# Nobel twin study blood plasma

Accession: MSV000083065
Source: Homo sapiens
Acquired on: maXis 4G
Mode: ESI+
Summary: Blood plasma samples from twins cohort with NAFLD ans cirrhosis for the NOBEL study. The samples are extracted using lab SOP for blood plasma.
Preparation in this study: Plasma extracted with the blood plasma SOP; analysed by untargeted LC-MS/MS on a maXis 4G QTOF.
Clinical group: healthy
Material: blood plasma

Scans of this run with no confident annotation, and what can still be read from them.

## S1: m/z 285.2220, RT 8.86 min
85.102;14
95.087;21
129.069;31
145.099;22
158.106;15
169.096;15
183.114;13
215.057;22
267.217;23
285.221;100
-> Likely formula C20H28O ([M+H]+, ion C20H29O+).

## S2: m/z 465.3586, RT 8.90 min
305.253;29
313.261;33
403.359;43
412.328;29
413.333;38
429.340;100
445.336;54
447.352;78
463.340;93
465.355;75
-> Losses from the precursor: 2 H2O to 429.340. No confident formula. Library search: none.

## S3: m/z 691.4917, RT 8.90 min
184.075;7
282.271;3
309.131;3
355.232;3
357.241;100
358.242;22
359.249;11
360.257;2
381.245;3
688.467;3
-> Best ion formula, uncertain: C42H68NaO6+.
Peaks: 357.241 = C21H34NaO3+

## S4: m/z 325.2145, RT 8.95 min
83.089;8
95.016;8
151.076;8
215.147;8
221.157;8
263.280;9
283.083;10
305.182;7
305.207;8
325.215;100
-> Composition C20H30NaO2+; not identified further. This ion alone may not settle the call.

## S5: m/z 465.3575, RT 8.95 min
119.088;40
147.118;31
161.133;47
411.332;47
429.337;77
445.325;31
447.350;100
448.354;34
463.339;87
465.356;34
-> Best ion formula, uncertain: C28H49O5+.

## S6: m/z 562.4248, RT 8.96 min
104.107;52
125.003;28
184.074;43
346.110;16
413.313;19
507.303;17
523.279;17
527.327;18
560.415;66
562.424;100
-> Best ion formula, uncertain: C30H61NO6P+.

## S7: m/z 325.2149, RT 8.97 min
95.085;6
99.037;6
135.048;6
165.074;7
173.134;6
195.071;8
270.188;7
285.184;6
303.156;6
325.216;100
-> Composition C20H30NaO2+; not identified further. This ion alone may not settle the call.

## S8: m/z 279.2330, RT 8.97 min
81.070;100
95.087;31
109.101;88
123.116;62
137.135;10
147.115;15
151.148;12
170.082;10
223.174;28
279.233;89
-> Likely the lipid FA 18:3 (C18H30O2, [M+H]+).
Peaks: 279.233 = precursor; 151.148 = C11H19+ (loss of C7H12O2); 123.116 = C9H15+ (loss of C9H16O2); 109.101 = C8H13+ (loss of C10H18O2); 95.087 = C7H11+ (loss of C11H20O2); 81.070 = C6H9+ (loss of C12H22O2)

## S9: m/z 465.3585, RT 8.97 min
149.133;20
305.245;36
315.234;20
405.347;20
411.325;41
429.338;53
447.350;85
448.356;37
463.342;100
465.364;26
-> Composition C28H49O5+; not identified further.

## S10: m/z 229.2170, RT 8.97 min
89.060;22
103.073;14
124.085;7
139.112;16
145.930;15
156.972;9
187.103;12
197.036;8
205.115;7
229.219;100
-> Fragments with one fitting formula: 89.060 C4H9O2+. Possible markers: 89.060 (polyethylene glycol unit). No confident formula. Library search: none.

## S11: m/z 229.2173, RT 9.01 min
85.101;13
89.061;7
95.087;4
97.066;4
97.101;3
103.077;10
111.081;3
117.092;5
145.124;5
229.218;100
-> Likely formula C14H28O2 ([M+H]+, ion C14H29O2+).
Peaks: 229.218 = precursor; 145.124 = C8H17O2+ (loss of C6H12); 117.092 = C6H13O2+ (loss of C8H16); 111.081 = C7H11O+ (loss of C7H18O); 97.101 = C7H13+ (loss of C7H16O2); 85.101 = C6H13+ (loss of C8H16O2)

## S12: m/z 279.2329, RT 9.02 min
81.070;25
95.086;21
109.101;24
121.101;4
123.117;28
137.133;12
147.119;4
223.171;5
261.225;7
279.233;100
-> Likely the lipid FA 18:3 (C18H30O2, [M+H]+).
Peaks: 279.233 = precursor; 223.171 = C14H23O2+ (loss of C4H8); 137.133 = C10H17+ (loss of C8H14O2); 123.117 = C9H15+ (loss of C9H16O2); 121.101 = C9H13+ (loss of C9H18O2); 109.101 = C8H13+ (loss of C10H18O2); 95.086 = C7H11+ (loss of C11H20O2); 81.070 = C6H9+ (loss of C12H22O2)

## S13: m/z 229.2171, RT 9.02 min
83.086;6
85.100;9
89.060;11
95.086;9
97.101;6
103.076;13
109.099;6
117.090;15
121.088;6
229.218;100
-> Composition C14H29O2+; not identified further.

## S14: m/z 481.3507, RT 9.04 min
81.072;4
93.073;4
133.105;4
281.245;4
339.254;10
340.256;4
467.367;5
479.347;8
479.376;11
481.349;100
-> Best ion formula, uncertain: C26H50NaO6+. A better scan would help confirm this.

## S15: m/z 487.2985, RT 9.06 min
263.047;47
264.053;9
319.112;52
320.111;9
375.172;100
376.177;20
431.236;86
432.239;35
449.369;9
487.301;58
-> Likely formula C29H43O4P ([M+H]+, ion C29H44O4P+). A better scan would help confirm this.
Peaks: 487.301 = precursor; 431.236 = C25H36O4P+ (loss of C4H8); 375.172 = C21H28O4P+ (loss of C8H16); 319.112 = C17H20O4P+ (loss of C12H24); 263.047 = C13H12O4P+
Chance of each structure for C29H43O4P [M+H]+: CC(C)(C)c1cc2c(c(C(C)(C)C)c1)OP(=O)(O)Oc1c(cc(C(C)(C)C)cc1C(C)(C)C)C2: 0.30; CC(C)(C)c1ccc2c(C(C)(C)C)c1Cc1c(C(C)(C)C)ccc(c1C(C)(C)C)OP(=O)(O)O2: 0.04; COP1(=O)Oc2c(cc(C(C)(C)C)cc2C(C)(C)C)-c2cc(C(C)(C)C)cc(C(C)(C)C)c2O1: 0.03; none of these: 0.63

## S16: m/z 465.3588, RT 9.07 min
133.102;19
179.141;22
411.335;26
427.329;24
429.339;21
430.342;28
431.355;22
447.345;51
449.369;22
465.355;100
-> Losses from the precursor: 2 H2O to 429.339. Fragments with one fitting formula: 133.102 C10H13+. No confident formula. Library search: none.

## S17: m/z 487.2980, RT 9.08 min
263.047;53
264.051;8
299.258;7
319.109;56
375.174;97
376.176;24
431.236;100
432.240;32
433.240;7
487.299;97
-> [M+H]+ of C29H43O4P; best candidate, uncertain: CC(C)(C)c1cc2c(c(C(C)(C)C)c1)OP(=O)(O)Oc1c(cc(C(C)(C)C)cc1C(C)(C)C)C2. Class: Organic phosphoric acids and derivatives.
Peaks: 487.299 = precursor; 431.236 = C25H36O4P+ (loss of C4H8); 375.174 = C21H28O4P+ (loss of C8H16); 319.109 = C17H20O4P+ (loss of C12H24); 263.047 = C13H12O4P+
Chance of each structure for C29H43O4P [M+H]+: CC(C)(C)c1cc2c(c(C(C)(C)C)c1)OP(=O)(O)Oc1c(cc(C(C)(C)C)cc1C(C)(C)C)C2: 0.56; COP1(=O)Oc2c(cc(C(C)(C)C)cc2C(C)(C)C)-c2cc(C(C)(C)C)cc(C(C)(C)C)c2O1: 0.03; CC(C)(C)c1cc(C(C)(C)C)c2cc1Cc1cc(c(C(C)(C)C)cc1C(C)(C)C)OP(=O)(O)O2: 0.03; none of these: 0.38

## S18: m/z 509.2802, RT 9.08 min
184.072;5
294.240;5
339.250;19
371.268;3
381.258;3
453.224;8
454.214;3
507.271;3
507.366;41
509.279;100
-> Best ion formula, uncertain: C29H43NaO4P+. This ion alone may not settle the call.

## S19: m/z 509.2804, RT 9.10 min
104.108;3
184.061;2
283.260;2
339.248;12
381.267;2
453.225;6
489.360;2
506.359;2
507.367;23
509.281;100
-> Best ion formula, uncertain: C29H43NaO4P+. This ion alone may not settle the call.

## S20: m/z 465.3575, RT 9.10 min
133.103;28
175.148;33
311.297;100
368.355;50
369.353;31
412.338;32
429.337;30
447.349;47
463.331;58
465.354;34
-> Best ion formula, uncertain: C28H49O5+. A better scan would help confirm this.

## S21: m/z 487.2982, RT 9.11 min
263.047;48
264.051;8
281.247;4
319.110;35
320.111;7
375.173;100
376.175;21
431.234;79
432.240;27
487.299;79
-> [M+H]+ of C29H43O4P; best candidate, uncertain: CC(C)(C)c1cc2c(c(C(C)(C)C)c1)OP(=O)(O)Oc1c(cc(C(C)(C)C)cc1C(C)(C)C)C2. Class: Organic phosphoric acids and derivatives.
Peaks: 487.299 = precursor; 431.234 = C25H36O4P+ (loss of C4H8); 375.173 = C21H28O4P+ (loss of C8H16); 319.110 = C17H20O4P+ (loss of C12H24); 263.047 = C13H12O4P+
Chance of each structure for C29H43O4P [M+H]+: CC(C)(C)c1cc2c(c(C(C)(C)C)c1)OP(=O)(O)Oc1c(cc(C(C)(C)C)cc1C(C)(C)C)C2: 0.56; COP1(=O)Oc2c(cc(C(C)(C)C)cc2C(C)(C)C)-c2cc(C(C)(C)C)cc(C(C)(C)C)c2O1: 0.03; CC(C)(C)c1cc(C(C)(C)C)c2cc1Cc1cc(c(C(C)(C)C)cc1C(C)(C)C)OP(=O)(O)O2: 0.03; none of these: 0.38

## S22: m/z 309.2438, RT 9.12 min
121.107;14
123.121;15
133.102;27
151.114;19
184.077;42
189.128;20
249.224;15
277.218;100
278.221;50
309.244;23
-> Losses from the precursor: CH4O to 277.218, C2H4O2 to 249.224. Fragments with one fitting formula: 133.102 C10H13+. No confident formula. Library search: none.

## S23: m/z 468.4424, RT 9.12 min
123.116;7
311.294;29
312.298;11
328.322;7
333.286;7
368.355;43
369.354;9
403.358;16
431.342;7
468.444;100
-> Best ion formula, uncertain: C29H58NO3+.
Peaks: 468.444 = precursor; 369.354 = C27H45+ (loss of C2H13NO3); 368.355 = C23H46NO2+ (loss of C6H12O); 328.322 = C20H42NO2+ (loss of C9H16O); 311.294 = C20H39O2+ (loss of C9H19NO)

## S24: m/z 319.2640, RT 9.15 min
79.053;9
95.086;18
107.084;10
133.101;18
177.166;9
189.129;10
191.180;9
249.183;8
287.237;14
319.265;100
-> Composition C21H35O2+; not identified further.

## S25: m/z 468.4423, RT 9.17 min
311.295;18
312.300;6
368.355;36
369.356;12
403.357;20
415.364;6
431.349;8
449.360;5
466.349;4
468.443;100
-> Best ion formula, uncertain: C29H58NO3+.

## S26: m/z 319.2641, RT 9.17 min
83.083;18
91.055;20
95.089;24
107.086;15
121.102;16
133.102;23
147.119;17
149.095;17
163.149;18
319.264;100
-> Composition C21H35O2+; not identified further.

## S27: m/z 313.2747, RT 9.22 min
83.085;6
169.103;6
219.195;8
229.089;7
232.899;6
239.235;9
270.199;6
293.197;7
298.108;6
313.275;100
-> Best ion formula, uncertain: C19H37O3+.

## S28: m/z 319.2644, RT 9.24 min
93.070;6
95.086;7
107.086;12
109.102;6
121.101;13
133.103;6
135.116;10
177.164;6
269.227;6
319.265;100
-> Tentatively the lipid FA 20:4 methyl ester (C21H34O2, [M+H]+).
Peaks: 319.265 = precursor; 269.227 = C20H29+ (loss of CH6O2); 177.164 = C13H21+ (loss of C8H14O2); 135.116 = C10H15+ (loss of C11H20O2); 121.101 = C9H13+ (loss of C12H22O2); 109.102 = C8H13+; 107.086 = C8H11+; 95.086 = C7H11+; 93.070 = C7H9+

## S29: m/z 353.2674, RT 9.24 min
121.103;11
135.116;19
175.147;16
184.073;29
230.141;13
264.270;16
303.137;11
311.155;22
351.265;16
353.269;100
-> Fragments with one fitting formula: 121.103 C9H13+. No confident formula. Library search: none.

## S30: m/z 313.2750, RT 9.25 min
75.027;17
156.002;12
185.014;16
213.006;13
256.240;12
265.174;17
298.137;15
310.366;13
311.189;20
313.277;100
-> Best ion formula, uncertain: C19H37O3+. A better scan would help confirm this. Some main peaks are unassigned, so the spectrum may be mixed.
